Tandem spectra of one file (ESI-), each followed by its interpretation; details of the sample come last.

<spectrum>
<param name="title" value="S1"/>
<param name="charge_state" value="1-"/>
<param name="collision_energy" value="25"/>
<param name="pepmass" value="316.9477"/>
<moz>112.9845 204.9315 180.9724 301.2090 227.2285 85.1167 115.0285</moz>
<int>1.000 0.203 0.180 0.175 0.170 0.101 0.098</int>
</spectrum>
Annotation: Reads as inorganic or metal-containing ion. A better scan would help confirm this. The spectrum may be mixed. tR 1082 s.

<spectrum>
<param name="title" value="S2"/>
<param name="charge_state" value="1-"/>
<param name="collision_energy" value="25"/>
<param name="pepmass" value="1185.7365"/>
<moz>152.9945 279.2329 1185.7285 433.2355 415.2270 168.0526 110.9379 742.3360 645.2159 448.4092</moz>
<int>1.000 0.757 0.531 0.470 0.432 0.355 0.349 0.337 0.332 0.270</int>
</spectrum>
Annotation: Best ion formula, uncertain: C63H111O16P2-. tR 1080 s.

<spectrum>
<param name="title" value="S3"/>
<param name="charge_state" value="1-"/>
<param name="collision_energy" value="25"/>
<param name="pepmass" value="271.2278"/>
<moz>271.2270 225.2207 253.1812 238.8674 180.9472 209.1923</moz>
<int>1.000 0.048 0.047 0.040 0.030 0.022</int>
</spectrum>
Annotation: Best ion formula, uncertain: C16H31O3-. tR 1081 s.

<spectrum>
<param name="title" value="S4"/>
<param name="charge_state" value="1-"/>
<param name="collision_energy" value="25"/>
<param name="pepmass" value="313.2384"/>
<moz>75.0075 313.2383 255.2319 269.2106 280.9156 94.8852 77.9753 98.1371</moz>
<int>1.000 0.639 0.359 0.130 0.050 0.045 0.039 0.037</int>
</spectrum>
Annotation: Ion formula C18H33O4-; adduct and structure open. A better scan would help confirm this. tR 1081 s.

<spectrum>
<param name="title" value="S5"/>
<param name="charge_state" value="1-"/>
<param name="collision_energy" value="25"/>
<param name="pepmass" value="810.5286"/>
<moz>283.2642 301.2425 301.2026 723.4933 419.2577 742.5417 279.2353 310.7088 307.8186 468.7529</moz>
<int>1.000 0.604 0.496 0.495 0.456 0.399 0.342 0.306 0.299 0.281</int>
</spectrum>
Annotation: Best ion formula, uncertain: C44H77NO10P-. tR 1080 s.

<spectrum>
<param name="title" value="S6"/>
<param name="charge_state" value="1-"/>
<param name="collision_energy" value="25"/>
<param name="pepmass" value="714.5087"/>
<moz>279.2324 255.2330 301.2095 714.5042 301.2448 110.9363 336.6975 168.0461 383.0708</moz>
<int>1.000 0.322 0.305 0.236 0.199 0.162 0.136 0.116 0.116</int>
<annotation>"C18H31O2-" "C16H31O2-" "" "precursor" "" "" "" "C11H6NO-" ""</annotation>
</spectrum>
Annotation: Likely formula C39H74NO8P ([M-H]-, ion C39H73NO8P-). Class: Glycerophospholipids. tR 1080 s.

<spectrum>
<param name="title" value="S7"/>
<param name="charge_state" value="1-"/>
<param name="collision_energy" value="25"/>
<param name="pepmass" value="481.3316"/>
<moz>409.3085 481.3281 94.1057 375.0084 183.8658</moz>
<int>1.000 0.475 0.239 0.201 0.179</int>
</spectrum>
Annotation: Best ion formula, uncertain: C31H45O4-. A better scan would help confirm this. tR 1082 s.

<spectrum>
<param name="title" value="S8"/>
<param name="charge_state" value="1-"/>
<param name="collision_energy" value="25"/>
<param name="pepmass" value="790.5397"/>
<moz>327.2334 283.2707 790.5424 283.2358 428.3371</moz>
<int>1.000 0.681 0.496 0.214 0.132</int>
<annotation>"C22H31O2-" "" "precursor" "" "C24H46NO5-"</annotation>
</spectrum>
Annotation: Likely formula C45H78NO8P ([M-H]-, ion C45H77NO8P-). Class: Glycerophospholipids. tR 1082 s.

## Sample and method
Organism or sample type: Mus musculus
Acquired on: Thermo Q Exactive Plus Orbitrap
Preparation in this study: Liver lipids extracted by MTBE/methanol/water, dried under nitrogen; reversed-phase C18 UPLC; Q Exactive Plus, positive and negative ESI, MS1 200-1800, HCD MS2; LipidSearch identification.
Run details: material: liver; method: negative mode, reversed phase C18; genotype: wild type; treatment: 24 h fasting, no NAC; chromatography: Reversed phase; ACQUITY UPLC CSH C18 (100 x 2.1mm,1.7um)
Study: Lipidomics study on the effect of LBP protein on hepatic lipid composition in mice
